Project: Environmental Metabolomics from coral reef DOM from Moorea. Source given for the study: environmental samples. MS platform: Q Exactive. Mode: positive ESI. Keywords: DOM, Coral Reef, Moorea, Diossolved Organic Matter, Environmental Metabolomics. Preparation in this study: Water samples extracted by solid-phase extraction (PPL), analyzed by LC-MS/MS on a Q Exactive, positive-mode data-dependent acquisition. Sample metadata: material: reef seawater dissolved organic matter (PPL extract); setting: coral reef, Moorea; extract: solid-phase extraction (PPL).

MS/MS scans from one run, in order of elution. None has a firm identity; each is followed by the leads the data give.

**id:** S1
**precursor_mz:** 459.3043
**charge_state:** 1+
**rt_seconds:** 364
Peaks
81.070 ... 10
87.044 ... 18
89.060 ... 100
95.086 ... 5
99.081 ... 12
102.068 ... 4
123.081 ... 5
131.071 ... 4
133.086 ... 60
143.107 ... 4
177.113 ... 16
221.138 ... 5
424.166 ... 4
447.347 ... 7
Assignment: Fragments with one fitting formula: 133.086 C6H13O3+, 99.081 C6H11O+, 89.060 C4H9O2+, 87.044 C4H7O2+, 81.070 C6H9+.

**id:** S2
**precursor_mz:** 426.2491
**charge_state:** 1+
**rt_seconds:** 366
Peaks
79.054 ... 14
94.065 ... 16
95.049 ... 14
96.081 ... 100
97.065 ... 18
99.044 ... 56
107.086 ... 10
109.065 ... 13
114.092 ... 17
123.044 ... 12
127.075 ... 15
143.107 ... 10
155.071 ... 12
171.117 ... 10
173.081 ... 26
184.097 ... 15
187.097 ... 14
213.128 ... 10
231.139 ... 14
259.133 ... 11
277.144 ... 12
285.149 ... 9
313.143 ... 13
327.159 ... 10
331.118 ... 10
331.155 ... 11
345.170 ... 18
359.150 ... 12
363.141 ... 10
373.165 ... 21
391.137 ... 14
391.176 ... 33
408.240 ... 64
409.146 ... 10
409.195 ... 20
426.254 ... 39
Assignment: Fragments with one fitting formula: 173.081 C8H13O4+, 171.117 C13H15+, 155.071 C8H11O3+, 143.107 C8H15O2+, 127.075 C7H11O2+, 123.044 C7H7O2+, 114.092 C6H12NO+, 109.065 C7H9O+, 107.086 C8H11+, 99.044 C5H7O2+, 97.065 C6H9O+, 96.081 C6H10N+, 95.049 C6H7O+, 94.065 C6H8N+, 79.054 C6H7+.

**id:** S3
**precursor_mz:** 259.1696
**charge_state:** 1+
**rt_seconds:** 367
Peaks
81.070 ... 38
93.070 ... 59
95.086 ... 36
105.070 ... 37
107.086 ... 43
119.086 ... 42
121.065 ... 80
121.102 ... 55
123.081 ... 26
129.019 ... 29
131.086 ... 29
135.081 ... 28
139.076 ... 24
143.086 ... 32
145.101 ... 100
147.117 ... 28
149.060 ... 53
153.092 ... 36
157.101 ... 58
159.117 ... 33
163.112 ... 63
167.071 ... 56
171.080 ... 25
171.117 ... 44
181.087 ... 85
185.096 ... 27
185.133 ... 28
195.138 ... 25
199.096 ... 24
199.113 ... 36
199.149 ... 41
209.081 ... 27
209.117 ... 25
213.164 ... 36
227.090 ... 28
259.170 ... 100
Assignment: Fragments with one fitting formula: 171.117 C13H15+, 163.112 C11H15O+, 159.117 C12H15+, 157.101 C12H13+, 153.092 C9H13O2+, 147.117 C11H15+, 145.101 C11H13+, 143.086 C11H11+, 139.076 C8H11O2+, 135.081 C9H11O+, 131.086 C10H11+, 123.081 C8H11O+, 121.102 C9H13+, 121.065 C8H9O+, 119.086 C9H11+, 107.086 C8H11+, 105.070 C8H9+, 95.086 C7H11+, 93.070 C7H9+, 81.070 C6H9+.

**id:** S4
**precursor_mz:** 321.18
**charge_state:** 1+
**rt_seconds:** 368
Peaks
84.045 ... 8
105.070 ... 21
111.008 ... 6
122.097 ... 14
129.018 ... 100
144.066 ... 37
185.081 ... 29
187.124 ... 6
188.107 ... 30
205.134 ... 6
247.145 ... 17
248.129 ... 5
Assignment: Fragments with one fitting formula: 144.066 C6H10NO3+, 129.018 C5H5O4+, 122.097 C8H12N+, 111.008 C5H3O3+, 105.070 C8H9+, 84.045 C4H6NO+.

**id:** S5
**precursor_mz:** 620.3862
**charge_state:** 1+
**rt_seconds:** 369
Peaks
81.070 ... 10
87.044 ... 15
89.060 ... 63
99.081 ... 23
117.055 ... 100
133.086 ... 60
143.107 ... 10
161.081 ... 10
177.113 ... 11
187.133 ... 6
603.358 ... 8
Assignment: Fragments with one fitting formula: 161.081 C7H13O4+, 143.107 C8H15O2+, 133.086 C6H13O3+, 117.055 C5H9O3+, 99.081 C6H11O+, 89.060 C4H9O2+, 87.044 C4H7O2+, 81.070 C6H9+.

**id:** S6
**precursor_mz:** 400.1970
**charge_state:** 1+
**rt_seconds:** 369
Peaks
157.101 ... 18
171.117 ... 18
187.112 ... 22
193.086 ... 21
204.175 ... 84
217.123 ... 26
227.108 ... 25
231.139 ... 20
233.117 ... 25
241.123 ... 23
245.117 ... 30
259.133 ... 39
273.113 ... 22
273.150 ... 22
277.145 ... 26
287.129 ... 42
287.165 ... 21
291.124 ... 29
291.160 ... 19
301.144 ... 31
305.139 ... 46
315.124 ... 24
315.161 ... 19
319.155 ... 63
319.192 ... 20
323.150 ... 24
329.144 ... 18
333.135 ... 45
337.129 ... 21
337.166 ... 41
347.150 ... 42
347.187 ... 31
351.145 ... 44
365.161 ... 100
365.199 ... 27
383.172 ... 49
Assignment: Fragments with one fitting formula: 171.117 C13H15+, 157.101 C12H13+.

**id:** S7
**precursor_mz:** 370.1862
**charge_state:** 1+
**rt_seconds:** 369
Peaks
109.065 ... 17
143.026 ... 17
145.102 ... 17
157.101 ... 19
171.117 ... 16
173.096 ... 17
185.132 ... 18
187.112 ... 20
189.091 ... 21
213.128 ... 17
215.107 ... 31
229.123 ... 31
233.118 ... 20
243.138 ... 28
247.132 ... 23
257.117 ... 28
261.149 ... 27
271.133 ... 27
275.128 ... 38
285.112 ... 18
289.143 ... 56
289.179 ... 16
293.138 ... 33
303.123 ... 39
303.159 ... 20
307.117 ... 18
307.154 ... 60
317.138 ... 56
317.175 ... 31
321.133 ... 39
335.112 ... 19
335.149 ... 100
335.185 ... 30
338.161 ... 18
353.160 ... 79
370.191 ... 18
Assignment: Fragments with one fitting formula: 171.117 C13H15+, 157.101 C12H13+, 145.102 C11H13+, 109.065 C7H9O+.

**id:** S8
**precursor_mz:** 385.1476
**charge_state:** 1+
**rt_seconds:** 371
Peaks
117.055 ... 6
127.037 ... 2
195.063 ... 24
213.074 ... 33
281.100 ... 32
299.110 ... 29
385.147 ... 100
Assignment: Fragments with one fitting formula: 117.055 C5H9O3+.

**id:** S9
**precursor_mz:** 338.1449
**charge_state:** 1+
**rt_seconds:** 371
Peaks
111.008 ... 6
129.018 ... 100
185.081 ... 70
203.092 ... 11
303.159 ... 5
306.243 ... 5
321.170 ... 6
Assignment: Fragments with one fitting formula: 129.018 C5H5O4+, 111.008 C5H3O3+.

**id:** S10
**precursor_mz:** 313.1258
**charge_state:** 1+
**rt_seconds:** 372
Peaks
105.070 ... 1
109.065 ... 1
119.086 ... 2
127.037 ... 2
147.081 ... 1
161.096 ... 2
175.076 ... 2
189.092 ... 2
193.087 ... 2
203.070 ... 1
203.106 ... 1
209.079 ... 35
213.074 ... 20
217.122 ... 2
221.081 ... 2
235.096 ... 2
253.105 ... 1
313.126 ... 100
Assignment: Fragments with one fitting formula: 119.086 C9H11+.

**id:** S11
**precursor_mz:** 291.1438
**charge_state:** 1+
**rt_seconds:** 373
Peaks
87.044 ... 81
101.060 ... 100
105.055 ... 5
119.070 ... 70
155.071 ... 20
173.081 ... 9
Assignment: Fragments with one fitting formula: 173.081 C8H13O4+, 155.071 C8H11O3+, 119.070 C5H11O3+, 105.055 C4H9O3+, 101.060 C5H9O2+, 87.044 C4H7O2+.

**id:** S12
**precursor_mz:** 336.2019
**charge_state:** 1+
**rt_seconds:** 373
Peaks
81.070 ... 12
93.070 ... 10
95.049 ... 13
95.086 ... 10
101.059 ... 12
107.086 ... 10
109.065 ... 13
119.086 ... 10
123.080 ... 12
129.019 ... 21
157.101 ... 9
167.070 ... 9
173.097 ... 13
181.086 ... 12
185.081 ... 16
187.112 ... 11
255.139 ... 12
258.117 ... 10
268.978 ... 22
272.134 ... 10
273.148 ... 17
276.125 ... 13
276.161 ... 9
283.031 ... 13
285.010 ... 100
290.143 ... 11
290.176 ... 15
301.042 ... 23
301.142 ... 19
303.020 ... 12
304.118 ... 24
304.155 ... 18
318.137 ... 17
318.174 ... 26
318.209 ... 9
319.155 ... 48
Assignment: Fragments with one fitting formula: 129.019 C5H5O4+, 123.080 C8H11O+, 119.086 C9H11+, 109.065 C7H9O+, 107.086 C8H11+, 101.059 C5H9O2+, 95.086 C7H11+, 95.049 C6H7O+, 93.070 C7H9+, 81.070 C6H9+.

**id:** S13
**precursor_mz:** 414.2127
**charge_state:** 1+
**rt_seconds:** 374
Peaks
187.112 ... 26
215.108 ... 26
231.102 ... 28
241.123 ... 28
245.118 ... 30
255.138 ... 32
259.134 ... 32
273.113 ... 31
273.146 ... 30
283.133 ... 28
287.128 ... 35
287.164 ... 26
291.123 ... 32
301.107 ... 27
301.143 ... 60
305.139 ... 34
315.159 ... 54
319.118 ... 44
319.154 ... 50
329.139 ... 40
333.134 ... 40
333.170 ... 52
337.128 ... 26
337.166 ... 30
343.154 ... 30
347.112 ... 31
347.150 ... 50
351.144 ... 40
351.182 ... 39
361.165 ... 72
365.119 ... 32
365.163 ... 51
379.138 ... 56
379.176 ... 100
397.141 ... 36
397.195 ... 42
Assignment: Unknown.

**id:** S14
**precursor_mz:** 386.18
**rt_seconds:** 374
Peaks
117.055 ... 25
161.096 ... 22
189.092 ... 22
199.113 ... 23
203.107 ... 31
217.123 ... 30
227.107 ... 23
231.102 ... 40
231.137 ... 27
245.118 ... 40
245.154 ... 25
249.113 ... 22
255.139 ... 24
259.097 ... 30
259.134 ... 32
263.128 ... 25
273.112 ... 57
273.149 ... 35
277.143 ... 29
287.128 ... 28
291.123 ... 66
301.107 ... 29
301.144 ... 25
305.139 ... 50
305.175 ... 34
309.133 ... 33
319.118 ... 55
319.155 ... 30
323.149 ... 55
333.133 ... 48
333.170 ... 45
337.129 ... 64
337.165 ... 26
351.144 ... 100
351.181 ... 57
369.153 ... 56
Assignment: Fragments with one fitting formula: 117.055 C5H9O3+.

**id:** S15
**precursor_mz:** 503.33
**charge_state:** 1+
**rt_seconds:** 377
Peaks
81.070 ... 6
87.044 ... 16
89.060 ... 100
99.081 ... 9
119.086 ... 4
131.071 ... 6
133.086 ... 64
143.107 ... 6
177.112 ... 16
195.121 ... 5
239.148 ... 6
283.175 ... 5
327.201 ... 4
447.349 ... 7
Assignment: Fragments with one fitting formula: 143.107 C8H15O2+, 133.086 C6H13O3+, 131.071 C6H11O3+, 99.081 C6H11O+, 89.060 C4H9O2+, 87.044 C4H7O2+, 81.070 C6H9+.

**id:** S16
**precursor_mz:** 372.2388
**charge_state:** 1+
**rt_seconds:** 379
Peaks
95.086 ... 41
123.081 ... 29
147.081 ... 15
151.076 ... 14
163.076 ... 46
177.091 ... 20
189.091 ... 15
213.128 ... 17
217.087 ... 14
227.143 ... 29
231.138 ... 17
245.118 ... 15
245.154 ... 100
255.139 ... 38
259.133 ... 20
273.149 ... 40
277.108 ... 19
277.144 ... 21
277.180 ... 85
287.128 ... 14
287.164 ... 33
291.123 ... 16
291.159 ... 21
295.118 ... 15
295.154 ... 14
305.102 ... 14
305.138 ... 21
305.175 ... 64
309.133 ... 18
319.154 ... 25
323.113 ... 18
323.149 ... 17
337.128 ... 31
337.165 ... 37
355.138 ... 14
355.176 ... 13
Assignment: Fragments with one fitting formula: 151.076 C9H11O2+, 123.081 C8H11O+, 95.086 C7H11+.
